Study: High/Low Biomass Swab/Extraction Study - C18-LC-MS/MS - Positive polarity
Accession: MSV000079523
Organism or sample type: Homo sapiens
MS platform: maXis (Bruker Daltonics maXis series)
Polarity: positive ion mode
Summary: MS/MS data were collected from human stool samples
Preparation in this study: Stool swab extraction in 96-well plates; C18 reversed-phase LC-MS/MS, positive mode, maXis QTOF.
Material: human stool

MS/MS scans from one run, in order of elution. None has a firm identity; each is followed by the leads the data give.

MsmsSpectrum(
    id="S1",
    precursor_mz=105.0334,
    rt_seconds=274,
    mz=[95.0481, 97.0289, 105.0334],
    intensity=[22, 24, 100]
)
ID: Best ion formula, uncertain: C7H5O+. May be an in-source fragment.

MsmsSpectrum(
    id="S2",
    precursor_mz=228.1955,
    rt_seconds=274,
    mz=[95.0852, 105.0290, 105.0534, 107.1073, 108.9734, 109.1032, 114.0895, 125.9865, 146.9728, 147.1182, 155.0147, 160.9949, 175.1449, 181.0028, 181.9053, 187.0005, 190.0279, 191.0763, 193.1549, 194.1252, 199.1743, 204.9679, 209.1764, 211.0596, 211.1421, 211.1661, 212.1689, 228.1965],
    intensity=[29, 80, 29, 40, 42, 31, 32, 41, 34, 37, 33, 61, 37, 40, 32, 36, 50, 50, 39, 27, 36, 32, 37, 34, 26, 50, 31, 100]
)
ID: Best ion formula, uncertain: C13H26NO2+. Some main peaks are unassigned, so the spectrum may be mixed.

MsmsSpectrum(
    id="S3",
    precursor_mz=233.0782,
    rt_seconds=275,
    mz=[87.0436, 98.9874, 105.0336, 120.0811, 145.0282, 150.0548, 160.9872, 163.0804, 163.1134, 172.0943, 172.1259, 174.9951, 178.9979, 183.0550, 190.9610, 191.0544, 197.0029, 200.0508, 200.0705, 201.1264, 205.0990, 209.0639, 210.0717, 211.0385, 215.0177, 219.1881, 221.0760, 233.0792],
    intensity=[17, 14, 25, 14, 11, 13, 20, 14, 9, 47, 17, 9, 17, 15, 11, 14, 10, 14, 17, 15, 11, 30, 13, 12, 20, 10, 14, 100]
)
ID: By mass alone: 87.0436 C4H7O2+. No formula scored well. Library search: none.

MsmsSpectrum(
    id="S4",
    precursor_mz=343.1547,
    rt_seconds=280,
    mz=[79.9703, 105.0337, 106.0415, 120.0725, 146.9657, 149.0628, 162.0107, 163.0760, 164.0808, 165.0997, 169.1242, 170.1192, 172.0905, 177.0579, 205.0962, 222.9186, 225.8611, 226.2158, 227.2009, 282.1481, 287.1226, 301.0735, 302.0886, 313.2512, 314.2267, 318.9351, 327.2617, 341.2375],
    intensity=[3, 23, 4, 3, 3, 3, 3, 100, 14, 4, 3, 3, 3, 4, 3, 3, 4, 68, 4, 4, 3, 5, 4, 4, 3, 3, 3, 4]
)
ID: [M+H]+ of C20H22O5; best candidate, uncertain: Di(propylene glycol) dibenzoate, CC(COCC(C)OC(=O)c1ccccc1)OC(=O)c1ccccc1. (p = 0.54).
Possible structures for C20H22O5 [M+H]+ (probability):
  Di(propylene glycol) dibenzoate, CC(COCC(C)OC(=O)c1ccccc1)OC(=O)c1ccccc1 0.54
  2-(2-benzoyloxypropoxy)propyl benzoate, CC(COC(=O)c1ccccc1)OCC(C)OC(=O)c1ccccc1 0.08
  3-(3-benzoyloxypropoxy)propyl benzoate, O=C(OCCCOCCCOC(=O)c1ccccc1)c1ccccc1 0.06
  something else 0.32
Annotated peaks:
  105.0337: C7H5O+
  163.0760: C10H11O2+

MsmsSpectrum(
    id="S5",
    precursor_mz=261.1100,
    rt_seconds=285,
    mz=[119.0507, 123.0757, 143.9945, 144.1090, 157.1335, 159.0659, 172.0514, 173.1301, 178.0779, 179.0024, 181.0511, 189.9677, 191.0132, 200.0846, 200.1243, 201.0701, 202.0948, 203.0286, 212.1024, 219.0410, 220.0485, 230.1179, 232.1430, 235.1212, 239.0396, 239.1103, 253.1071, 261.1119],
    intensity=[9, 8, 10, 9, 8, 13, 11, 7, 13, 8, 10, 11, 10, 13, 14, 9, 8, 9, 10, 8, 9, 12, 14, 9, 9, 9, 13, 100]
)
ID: Best ion formula, uncertain: C13H18NaO4+. This ion alone may not settle the call.

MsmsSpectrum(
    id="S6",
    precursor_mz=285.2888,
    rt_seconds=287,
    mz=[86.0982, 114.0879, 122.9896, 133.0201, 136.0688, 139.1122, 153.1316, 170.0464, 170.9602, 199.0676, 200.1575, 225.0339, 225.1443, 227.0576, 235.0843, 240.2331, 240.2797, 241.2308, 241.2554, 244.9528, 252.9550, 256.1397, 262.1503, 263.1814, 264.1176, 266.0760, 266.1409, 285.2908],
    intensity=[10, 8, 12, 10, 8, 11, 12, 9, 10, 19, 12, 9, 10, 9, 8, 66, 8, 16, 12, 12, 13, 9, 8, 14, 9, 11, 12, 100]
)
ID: Ion formula C17H37N2O+; adduct and structure open. This scan alone may not settle the call.

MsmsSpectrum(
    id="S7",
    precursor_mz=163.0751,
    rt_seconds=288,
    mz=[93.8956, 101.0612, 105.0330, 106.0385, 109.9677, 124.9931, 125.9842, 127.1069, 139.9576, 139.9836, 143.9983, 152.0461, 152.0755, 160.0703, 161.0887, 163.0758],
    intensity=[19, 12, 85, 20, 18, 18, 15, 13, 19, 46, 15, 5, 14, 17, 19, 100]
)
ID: Likely formula C10H10O2 ([M+H]+, ion C10H11O2+). Some main peaks are unassigned, so the spectrum may be mixed.

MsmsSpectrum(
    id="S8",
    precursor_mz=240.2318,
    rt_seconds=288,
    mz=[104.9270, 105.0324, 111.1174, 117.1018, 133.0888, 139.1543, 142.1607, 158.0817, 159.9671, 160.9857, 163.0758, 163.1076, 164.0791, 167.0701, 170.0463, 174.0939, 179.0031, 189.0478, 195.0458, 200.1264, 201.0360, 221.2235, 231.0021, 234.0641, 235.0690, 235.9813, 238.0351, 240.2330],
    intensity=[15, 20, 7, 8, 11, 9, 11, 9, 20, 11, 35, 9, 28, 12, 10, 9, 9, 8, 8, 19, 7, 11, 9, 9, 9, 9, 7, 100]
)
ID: By mass alone: 111.1174 C8H15+. No formula scored well. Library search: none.

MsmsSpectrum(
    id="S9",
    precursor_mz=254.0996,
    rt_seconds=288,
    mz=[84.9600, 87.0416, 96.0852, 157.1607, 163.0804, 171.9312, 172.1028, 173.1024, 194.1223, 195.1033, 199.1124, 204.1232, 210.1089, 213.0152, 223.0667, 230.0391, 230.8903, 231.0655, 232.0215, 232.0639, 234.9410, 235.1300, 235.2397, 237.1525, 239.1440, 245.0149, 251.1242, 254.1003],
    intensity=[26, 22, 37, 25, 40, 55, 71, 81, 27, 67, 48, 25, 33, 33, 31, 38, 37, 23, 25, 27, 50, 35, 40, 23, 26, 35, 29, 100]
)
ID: Best ion formula, uncertain: C10H17NNaO5+. This scan alone may not settle the call. Some main peaks are unassigned, so the spectrum may be mixed.

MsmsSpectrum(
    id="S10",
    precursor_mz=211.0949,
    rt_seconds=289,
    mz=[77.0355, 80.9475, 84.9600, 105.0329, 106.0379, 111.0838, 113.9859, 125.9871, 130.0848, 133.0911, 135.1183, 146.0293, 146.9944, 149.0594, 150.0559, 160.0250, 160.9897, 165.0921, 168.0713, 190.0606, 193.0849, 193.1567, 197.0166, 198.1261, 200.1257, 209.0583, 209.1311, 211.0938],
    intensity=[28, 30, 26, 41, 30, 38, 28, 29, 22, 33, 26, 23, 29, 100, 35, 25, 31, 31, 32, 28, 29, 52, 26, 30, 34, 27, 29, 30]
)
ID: Best ion formula, uncertain: C11H15O4+. This scan alone may not settle the call. Some main peaks are unassigned, so the spectrum may be mixed.

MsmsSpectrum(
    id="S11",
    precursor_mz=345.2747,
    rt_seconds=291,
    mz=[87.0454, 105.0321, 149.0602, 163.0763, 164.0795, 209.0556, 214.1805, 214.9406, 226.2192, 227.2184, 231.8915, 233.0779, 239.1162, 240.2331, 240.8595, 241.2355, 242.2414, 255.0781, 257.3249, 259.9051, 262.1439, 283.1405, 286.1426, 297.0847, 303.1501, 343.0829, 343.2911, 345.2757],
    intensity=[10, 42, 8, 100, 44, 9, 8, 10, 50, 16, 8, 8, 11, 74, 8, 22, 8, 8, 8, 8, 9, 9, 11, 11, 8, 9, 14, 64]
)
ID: Likely formula C18H36N2O4 ([M+H]+, ion C18H37N2O4+). This scan alone may not settle the call. (p = 0.74).
Possible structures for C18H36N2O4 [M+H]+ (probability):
  CCCCCCCCCCCC(=O)NCCN(CCO)CC(=O)O 0.49
  something else 0.51
Annotated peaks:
  87.0454: C4H7O2+
  105.0321: C7H5O+
  149.0602: C9H9O2+
  163.0763: C10H11O2+
  214.1805: C12H24NO2+
  240.2331: C15H30NO+
  345.2757: C18H37N2O4+ (precursor)

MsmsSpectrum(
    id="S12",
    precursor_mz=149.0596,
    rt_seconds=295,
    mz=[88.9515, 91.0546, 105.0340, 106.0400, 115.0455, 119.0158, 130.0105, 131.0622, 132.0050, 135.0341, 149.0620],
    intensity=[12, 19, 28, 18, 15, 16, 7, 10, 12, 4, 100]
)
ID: Tentative formulas, best first: C9H9O2+ (score 0.85, explains 38%). Under C9H9O2+: main product ions: 105.0340 C7H5O+, 91.0546 C7H7+. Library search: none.

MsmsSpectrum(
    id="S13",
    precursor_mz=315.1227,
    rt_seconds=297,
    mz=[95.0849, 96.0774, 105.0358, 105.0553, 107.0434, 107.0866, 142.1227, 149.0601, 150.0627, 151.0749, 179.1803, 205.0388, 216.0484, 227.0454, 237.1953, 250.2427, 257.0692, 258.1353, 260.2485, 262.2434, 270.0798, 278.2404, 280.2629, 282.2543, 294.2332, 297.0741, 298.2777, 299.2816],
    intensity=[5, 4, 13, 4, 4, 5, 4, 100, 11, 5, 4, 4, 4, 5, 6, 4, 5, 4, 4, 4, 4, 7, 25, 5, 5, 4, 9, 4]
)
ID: Tentatively Diethylene glycol dibenzoate, O=C(OCCOCCOC(=O)c1ccccc1)c1ccccc1 or a related isomer (C18H18O5, [M+H]+). (p = 0.57).
Possible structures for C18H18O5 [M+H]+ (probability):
  Diethylene glycol dibenzoate, O=C(OCCOCCOC(=O)c1ccccc1)c1ccccc1 0.43
  something else 0.57
Annotated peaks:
  95.0849: C7H11+
  105.0553: C4H9O3+
  107.0866: C8H11+
  149.0601: C9H9O2+
  151.0749: C9H11O2+

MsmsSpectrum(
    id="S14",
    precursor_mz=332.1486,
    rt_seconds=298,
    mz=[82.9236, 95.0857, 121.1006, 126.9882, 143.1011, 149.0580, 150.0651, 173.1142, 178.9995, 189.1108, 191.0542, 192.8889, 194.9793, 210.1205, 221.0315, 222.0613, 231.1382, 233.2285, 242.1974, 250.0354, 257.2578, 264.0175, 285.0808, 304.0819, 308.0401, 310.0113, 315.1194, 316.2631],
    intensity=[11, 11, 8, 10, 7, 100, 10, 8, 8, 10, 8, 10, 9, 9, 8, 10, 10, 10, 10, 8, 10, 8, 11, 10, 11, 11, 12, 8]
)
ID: Best ion formula, uncertain: C18H22NO5+. This scan alone may not settle the call. Some main peaks are unassigned, so the spectrum may be mixed.

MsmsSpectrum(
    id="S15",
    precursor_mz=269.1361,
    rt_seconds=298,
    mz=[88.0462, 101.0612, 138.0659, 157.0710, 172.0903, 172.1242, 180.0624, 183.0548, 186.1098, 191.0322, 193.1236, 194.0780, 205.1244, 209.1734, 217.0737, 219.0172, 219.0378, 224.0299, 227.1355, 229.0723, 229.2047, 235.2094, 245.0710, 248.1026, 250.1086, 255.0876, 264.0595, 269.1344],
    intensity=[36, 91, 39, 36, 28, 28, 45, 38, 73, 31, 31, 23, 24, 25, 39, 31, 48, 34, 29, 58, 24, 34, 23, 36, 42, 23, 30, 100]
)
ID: Best ion formula, uncertain: C12H22NaO5+. This ion alone may not settle the call. Some main peaks are unassigned, so the spectrum may be mixed.
